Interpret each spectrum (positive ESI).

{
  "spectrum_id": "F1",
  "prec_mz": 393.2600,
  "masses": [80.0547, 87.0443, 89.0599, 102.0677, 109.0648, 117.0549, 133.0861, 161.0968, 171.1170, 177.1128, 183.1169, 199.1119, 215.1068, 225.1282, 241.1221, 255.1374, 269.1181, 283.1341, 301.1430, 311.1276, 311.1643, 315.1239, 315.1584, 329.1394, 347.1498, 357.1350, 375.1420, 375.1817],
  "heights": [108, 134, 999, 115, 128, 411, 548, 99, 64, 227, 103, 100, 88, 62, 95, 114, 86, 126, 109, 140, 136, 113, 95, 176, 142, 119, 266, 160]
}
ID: Fragments with one fitting formula: 171.1170 C13H15+, 133.0861 C6H13O3+, 117.0549 C5H9O3+, 109.0648 C7H9O+, 89.0599 C4H9O2+, 87.0443 C4H7O2+. Ranked ion formulas (unconfirmed): C18H37N2O7+, score 0.10. RT 337 s.

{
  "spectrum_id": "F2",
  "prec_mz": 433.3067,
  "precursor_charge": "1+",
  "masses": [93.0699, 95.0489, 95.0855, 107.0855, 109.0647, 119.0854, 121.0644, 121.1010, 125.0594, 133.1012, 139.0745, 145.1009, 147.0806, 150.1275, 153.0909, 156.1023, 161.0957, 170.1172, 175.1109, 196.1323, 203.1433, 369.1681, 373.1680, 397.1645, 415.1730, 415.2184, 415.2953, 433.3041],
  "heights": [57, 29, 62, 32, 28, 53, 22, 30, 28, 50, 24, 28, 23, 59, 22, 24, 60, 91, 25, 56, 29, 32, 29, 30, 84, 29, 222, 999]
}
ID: Best ion formula, uncertain: C25H41N2O4+. RT 344 s.
Annotated peaks: 433.3041 = C25H41N2O4+ (precursor); 415.2953 = C25H39N2O3+; 203.1433 = C14H19O+; 170.1172 = C9H16NO2+; 161.0957 = C11H13O+; 156.1023 = C8H14NO2+; 153.0909 = C9H13O2+; 150.1275 = C10H16N+; 147.0806 = C10H11O+; 145.1009 = C11H13+; 133.1012 = C10H13+; 125.0594 = C7H9O2+; 121.1010 = C9H13+; 121.0644 = C8H9O+; 119.0854 = C9H11+; 109.0647 = C7H9O+; 107.0855 = C8H11+; 95.0855 = C7H11+; 95.0489 = C6H7O+; 93.0699 = C7H9+
Structure candidates for C25H40N2O4 [M+H]+, most likely first: 14% CC12CC(C(N)C(N)CCCC(=O)O)C(=O)C=C1CCC1C2CCC2(C)C(O)CCC12; 5% CC12CCC(=O)C=C1CCC1C2C(O)CC2(C)C1CCC2(O)C(=O)CNCCCCN; 4% CC12CCC3C(CCC4=CC(=O)C(C(N)CN)C(CCCC(=O)O)C43C)C1CCC2O; 77% not listed

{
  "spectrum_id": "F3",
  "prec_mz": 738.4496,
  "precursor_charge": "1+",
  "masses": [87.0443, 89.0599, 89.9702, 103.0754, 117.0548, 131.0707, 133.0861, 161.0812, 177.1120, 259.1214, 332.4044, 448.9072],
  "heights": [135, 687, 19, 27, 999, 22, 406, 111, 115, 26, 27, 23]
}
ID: Best ion formula, uncertain: C32H68NO17+. RT 347 s.
Annotated peaks: 177.1120 = C8H17O4+; 161.0812 = C7H13O4+; 133.0861 = C6H13O3+; 117.0548 = C5H9O3+; 89.0599 = C4H9O2+; 87.0443 = C4H7O2+

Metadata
Species: Pseudo-nitzschia delicatissima
Mass spectrometer: Q-Exactive
Run details: material: culture dissolved organic matter; extract: filtered (DOM)
Data set: Pseudonitzschia Metabolomes
Accession: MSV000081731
